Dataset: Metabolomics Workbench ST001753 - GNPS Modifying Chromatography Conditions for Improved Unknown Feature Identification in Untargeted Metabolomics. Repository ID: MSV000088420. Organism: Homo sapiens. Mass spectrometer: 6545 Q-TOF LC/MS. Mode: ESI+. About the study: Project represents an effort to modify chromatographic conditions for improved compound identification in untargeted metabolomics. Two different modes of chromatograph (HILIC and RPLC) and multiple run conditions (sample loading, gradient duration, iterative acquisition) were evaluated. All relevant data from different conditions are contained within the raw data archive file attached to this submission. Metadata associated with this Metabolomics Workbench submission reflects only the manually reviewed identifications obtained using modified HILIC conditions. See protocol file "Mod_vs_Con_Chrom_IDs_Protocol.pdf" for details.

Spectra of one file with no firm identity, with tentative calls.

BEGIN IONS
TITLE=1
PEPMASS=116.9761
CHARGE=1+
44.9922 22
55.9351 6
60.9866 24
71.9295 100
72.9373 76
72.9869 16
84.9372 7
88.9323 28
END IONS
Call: Reads as inorganic or metal-containing ion. (p = 0.80)

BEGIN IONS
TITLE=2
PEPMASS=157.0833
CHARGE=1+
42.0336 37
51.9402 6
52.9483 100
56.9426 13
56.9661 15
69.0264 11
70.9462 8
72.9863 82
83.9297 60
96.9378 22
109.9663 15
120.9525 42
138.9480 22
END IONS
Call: Reads as inorganic or metal-containing ion. (p = 0.80)

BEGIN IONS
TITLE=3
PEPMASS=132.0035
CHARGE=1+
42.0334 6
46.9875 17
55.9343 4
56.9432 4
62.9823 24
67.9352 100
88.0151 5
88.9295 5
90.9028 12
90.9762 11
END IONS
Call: Reads as inorganic or metal-containing ion. (p = 0.80)

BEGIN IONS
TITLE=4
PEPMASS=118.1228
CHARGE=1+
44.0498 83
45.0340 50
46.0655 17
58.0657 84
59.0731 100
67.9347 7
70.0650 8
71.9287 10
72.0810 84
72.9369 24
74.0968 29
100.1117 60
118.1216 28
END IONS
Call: [M+H]+ of C6H15NO, probably N,N-Diethylethanolamine, CCN(CC)CCO. (p = 0.79).
Possible structures for C6H15NO [M+H]+ (probability): 0.79 N,N-Diethylethanolamine, CCN(CC)CCO | 0.21 something else
Peak assignments: 44.0498 C2H6N+ (loss of C4H10O) | 45.0340 C2H5O+ (loss of C4H11N) | 46.0655 C2H8N+ (loss of C4H8O) | 58.0657 C3H8N+ (loss of C3H8O) | 70.0650 C4H8N+ (loss of C2H8O) | 72.0810 C4H10N+ (loss of C2H6O) | 74.0968 C4H12N+ (loss of C2H4O) | 100.1117 C6H14N+ (loss of H2O) | 118.1216 C6H16NO+ precursor

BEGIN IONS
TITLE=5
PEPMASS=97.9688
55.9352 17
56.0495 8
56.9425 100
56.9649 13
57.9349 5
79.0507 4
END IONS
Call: Reads as inorganic or metal-containing ion. (p = 0.80)

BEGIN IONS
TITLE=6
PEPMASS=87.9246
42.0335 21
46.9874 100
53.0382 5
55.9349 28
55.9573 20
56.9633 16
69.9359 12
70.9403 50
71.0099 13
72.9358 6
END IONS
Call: Reads as inorganic or metal-containing ion. (p = 0.80)

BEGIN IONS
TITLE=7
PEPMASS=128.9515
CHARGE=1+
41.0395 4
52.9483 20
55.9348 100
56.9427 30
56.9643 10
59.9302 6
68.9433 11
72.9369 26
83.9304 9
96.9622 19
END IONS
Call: Reads as inorganic or metal-containing ion. (p = 0.80)

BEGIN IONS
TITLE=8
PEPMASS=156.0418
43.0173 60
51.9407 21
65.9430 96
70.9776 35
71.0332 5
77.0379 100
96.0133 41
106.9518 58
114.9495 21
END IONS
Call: Small ions: 77.0379 C6H5+, 43.0173 C2H3O+. No confident formula. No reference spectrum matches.
